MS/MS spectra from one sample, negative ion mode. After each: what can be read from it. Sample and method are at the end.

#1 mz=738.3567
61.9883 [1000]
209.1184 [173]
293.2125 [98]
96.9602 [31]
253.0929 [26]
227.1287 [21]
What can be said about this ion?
Unassigned. CE 27.5.

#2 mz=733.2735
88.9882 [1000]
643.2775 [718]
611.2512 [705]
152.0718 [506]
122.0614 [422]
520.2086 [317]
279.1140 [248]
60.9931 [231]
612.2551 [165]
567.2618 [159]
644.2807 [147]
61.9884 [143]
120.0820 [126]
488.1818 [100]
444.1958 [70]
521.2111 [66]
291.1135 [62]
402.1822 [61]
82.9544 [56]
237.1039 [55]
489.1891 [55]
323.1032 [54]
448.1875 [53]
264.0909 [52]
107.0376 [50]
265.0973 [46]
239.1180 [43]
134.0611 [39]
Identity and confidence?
Small ions: 152.0718 C8H10NO2-, 122.0614 C7H8NO-, 120.0820 C8H10N-. CE 27.5.

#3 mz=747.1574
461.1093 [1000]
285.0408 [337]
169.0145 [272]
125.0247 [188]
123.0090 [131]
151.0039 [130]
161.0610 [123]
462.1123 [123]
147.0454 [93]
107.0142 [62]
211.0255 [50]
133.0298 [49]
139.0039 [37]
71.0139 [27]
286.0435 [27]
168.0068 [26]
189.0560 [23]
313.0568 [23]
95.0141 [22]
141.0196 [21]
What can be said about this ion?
Ion formula probably C37H31O17-. CE 27.5.
Peak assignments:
461.1093 C22H21O11-
285.0408 C15H9O6-
211.0255 C9H7O6-
169.0145 C7H5O5-
161.0610 C10H9O2-
147.0454 C9H7O2-
133.0298 C8H5O2-
125.0247 C6H5O3-

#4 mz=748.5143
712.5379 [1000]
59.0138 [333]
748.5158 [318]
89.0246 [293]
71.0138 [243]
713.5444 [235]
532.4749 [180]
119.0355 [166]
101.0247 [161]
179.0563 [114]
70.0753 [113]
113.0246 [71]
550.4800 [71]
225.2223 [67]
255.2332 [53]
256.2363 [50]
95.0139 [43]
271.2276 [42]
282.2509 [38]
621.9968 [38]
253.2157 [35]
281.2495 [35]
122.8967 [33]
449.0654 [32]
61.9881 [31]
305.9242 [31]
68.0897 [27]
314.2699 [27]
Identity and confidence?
A weak lead: HexCer 34:2;O3, C40H75NO9, [M+Cl]-. CE 27.5.
Peak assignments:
748.5158 C40H75ClNO9- precursor
713.5444 C40H75NO9-•
712.5379 C40H74NO9-
532.4749 C34H62NO3-
271.2276 C16H31O3-
255.2332 C16H31O2-
225.2223 C15H29O-
179.0563 C6H11O6-
119.0355 C4H7O4-
113.0246 C5H5O3-
101.0247 C4H5O3-
95.0139 C5H3O2-
89.0246 C3H5O3-
71.0138 C3H3O2-
59.0138 C2H3O2-

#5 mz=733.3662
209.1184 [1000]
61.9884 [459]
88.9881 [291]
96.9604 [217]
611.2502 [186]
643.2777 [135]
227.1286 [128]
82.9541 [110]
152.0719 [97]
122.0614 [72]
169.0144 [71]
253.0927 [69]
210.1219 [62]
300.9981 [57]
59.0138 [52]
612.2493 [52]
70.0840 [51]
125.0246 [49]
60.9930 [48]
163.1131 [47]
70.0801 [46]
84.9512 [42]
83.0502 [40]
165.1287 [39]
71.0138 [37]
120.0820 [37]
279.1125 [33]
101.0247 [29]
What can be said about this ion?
Small ions: 152.0719 C8H10NO2-, 122.0614 C7H8NO-, 59.0138 C2H3O2-. CE 27.5.

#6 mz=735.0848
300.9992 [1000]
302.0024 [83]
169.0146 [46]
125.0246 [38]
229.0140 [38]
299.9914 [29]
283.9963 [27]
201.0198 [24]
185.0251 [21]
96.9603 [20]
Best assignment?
Likely formula C34H24O19 ([M-H]-, ion C34H23O19-). Class: Tannins. CE 27.5.
Peak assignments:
169.0146 C7H5O5-

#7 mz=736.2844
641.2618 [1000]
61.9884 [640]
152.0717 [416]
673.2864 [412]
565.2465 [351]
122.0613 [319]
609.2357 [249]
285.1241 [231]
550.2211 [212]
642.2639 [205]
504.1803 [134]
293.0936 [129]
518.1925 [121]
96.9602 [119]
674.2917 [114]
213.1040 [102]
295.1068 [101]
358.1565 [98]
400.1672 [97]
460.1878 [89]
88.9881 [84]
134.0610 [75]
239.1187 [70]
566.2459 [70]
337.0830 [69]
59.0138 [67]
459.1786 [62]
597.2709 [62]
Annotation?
Small ions: 152.0717 C8H10NO2-, 134.0610 C8H8NO-, 122.0613 C7H8NO-, 59.0138 C2H3O2-. CE 27.5.

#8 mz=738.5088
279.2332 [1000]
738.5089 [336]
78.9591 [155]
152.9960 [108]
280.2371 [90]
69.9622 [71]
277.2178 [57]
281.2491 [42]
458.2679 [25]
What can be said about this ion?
Likely formula C41H74NO8P ([M-H]-, ion C41H73NO8P-). Class: Glycerophospholipids. CE 27.5.
Possible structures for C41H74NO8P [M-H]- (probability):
LNAPE 18:2/N-18:2, CCCCCC=CCC=CCCCCCCCC(=O)NCCOP(=O)(O)OCC(O)COC(=O)CCCCCCCC=CCC=CCCCCC, p=30%
not listed, p=70%
Peak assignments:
738.5089 C41H73NO8P- precursor
281.2491 C18H33O2-
279.2332 C18H31O2-
277.2178 C18H29O2-
152.9960 C3H6O5P-
78.9591 O3P-

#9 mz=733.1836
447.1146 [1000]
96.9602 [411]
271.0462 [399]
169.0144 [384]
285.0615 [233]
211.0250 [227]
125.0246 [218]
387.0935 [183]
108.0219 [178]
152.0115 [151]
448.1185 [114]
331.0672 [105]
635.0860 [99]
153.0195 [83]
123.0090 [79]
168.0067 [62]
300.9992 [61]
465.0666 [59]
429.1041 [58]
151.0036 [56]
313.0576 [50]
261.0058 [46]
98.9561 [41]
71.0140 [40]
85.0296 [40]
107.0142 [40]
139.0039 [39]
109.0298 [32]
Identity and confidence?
Ion formula probably C30H37O21-. CE 27.5.
Peak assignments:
447.1146 C18H23O13-
429.1041 C18H21O12-
387.0935 C16H19O11-
331.0672 C13H15O10-
313.0576 C13H13O9-
285.0615 C12H13O8-
271.0462 C11H11O8-
211.0250 C9H7O6-
169.0144 C7H5O5-
153.0195 C7H5O4-
152.0115 C7H4O4-•
125.0246 C6H5O3-
108.0219 C6H4O2-•
85.0296 C4H5O2-
71.0140 C3H3O2-

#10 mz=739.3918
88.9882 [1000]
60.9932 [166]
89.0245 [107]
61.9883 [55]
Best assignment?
Ion formula probably C38H59O14-. CE 27.5.
Peak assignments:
89.0245 C3H5O3-
88.9882 C2HO4-
60.9932 CHO3-

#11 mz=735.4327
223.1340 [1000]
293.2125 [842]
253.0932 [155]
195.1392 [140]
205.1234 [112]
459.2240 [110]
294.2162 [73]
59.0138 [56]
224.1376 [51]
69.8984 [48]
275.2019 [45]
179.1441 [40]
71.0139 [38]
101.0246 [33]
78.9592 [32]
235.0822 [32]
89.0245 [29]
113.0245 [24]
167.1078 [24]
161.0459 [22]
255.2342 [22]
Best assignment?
Ion formula probably C40H63O12-. CE 27.5.
Peak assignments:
459.2240 C22H35O10-
293.2125 C18H29O3-
275.2019 C18H27O2-
253.0932 C9H17O8-
223.1340 C13H19O3-
205.1234 C13H17O2-
195.1392 C12H19O2-
179.1441 C12H19O-
59.0138 C2H3O2-

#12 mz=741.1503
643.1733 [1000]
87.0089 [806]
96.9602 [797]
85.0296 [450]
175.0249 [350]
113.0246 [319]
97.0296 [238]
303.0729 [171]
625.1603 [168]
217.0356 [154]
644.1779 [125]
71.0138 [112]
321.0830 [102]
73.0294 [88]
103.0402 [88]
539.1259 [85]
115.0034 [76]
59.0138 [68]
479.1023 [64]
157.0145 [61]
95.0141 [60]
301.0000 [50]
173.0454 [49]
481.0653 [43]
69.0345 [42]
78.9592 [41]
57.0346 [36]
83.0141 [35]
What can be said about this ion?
Precursor loses H3PO4 to 643.1733. Small ions: 157.0145 C6H5O5-, 115.0034 C4H3O4-, 113.0246 C5H5O3-, 103.0402 C4H7O3-, 97.0296 C5H5O2-, 95.0141 C5H3O2-, 87.0089 C3H3O3-, 85.0296 C4H5O2-, 73.0294 C3H5O2-, 71.0138 C3H3O2-, 59.0138 C2H3O2-. CE 27.5.

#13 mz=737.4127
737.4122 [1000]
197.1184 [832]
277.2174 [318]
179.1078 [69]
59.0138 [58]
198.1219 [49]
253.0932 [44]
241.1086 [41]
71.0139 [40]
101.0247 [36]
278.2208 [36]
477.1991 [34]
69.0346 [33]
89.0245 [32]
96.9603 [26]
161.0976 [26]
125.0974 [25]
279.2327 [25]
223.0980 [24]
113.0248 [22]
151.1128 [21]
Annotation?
Likely formula C39H62O13 ([M-H]-, ion C39H61O13-). CE 27.5.
Peak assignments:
737.4122 C39H61O13- precursor
477.1991 C21H33O12-
277.2174 C18H29O2-
253.0932 C9H17O8-
241.1086 C12H17O5-
197.1184 C11H17O3-
179.1078 C11H15O2-
101.0247 C4H5O3-
71.0139 C3H3O2-
59.0138 C2H3O2-

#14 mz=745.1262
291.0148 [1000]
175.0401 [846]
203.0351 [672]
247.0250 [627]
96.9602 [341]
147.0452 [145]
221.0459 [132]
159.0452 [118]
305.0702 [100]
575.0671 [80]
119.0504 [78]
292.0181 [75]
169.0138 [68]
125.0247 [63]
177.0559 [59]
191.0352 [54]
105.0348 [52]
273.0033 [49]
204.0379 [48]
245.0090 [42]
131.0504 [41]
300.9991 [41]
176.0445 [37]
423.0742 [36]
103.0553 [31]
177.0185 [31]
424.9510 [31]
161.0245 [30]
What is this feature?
Ion formula probably C33H29O20-. CE 27.5.
Peak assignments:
575.0671 C25H19O16-
291.0148 C13H7O8-
247.0250 C12H7O6-
221.0459 C11H9O5-
203.0351 C11H7O4-
191.0352 C10H7O4-
177.0559 C10H9O3-
175.0401 C10H7O3-
169.0138 C7H5O5-
159.0452 C10H7O2-
147.0452 C9H7O2-
131.0504 C9H7O-
125.0247 C6H5O3-
119.0504 C8H7O-
105.0348 C7H5O-

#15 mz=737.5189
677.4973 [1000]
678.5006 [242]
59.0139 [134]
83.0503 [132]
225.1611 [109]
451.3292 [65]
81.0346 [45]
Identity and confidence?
Precursor loses C2H4O2 to 677.4973. Small ions: 83.0503 C5H7O-, 59.0139 C2H3O2-. CE 27.5.

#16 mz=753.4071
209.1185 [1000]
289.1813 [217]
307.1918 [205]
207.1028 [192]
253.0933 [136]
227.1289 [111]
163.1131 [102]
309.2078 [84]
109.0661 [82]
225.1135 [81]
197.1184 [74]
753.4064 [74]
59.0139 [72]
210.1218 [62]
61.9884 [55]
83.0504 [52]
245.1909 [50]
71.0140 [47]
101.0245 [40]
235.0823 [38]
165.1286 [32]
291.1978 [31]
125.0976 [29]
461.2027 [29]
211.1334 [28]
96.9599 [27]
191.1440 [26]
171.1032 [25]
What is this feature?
Ranked ion formulas (unconfirmed): C39H61O14- (score 0.87, explains 93%). Assuming C39H61O14-: fragments: 309.2078 C18H29O4-, 307.1918 C18H27O4-, 289.1813 C18H25O3-, 253.0933 C9H17O8-, 245.1909 C17H25O-, 227.1289 C12H19O4-, 225.1135 C12H17O4-, 209.1185 C12H17O3-, 207.1028 C12H15O3-, 197.1184 C11H17O3-, 163.1131 C11H15O-, 109.0661 C7H9O-, 101.0245 C4H5O3-, 83.0504 C5H7O-, 71.0140 C3H3O2-, 59.0139 C2H3O2-. CE 27.5.

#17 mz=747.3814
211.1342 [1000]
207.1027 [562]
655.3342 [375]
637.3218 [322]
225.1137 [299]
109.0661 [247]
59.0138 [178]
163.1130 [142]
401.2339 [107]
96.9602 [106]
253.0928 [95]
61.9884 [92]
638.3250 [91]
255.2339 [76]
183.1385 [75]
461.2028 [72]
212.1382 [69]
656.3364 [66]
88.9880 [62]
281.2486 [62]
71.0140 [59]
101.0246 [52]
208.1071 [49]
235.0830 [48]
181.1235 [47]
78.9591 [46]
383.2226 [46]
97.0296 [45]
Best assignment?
Ion formula probably C36H59O16-. CE 27.5.
Peak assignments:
655.3342 C33H51O13-
461.2028 C21H33O11-
401.2339 C24H33O5-
383.2226 C24H31O4-
281.2486 C18H33O2-
255.2339 C16H31O2-
253.0928 C9H17O8-
235.0830 C9H15O7-
225.1137 C12H17O4-
211.1342 C12H19O3-
207.1027 C12H15O3-
183.1385 C11H19O2-
181.1235 C11H17O2-
163.1130 C11H15O-
109.0661 C7H9O-
101.0246 C4H5O3-
97.0296 C5H5O2-
88.9880 C2HO4-
71.0140 C3H3O2-
59.0138 C2H3O2-

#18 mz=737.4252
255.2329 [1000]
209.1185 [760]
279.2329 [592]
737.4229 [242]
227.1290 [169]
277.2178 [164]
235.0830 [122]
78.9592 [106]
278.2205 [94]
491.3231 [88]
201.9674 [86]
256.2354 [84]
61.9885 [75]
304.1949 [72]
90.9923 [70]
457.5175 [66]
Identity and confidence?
Ion formula probably C36H66O13P-. CE 27.5.
Peak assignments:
737.4229 C36H66O13P- precursor
491.3231 C25H47O9-
279.2329 C18H31O2-
277.2178 C18H29O2-
255.2329 C16H31O2-
235.0830 C9H15O7-
227.1290 C12H19O4-
209.1185 C12H17O3-
78.9592 O3P-

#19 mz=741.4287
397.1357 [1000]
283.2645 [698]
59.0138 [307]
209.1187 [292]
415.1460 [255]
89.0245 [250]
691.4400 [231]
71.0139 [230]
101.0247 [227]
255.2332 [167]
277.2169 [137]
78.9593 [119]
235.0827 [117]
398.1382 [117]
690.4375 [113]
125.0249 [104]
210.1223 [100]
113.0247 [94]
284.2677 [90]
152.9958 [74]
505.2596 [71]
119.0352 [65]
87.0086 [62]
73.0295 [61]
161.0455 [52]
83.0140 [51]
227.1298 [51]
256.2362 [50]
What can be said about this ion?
Small ions: 161.0455 C6H9O5-, 125.0249 C6H5O3-, 119.0352 C4H7O4-, 113.0247 C5H5O3-, 101.0247 C4H5O3-, 89.0245 C3H5O3-, 87.0086 C3H3O3-, 83.0140 C4H3O2-, 73.0295 C3H5O2-, 71.0139 C3H3O2-, 59.0138 C2H3O2-. CE 27.5.

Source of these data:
Organism listed for the study: Punica granatum
Acquired on: Q Exactive
Data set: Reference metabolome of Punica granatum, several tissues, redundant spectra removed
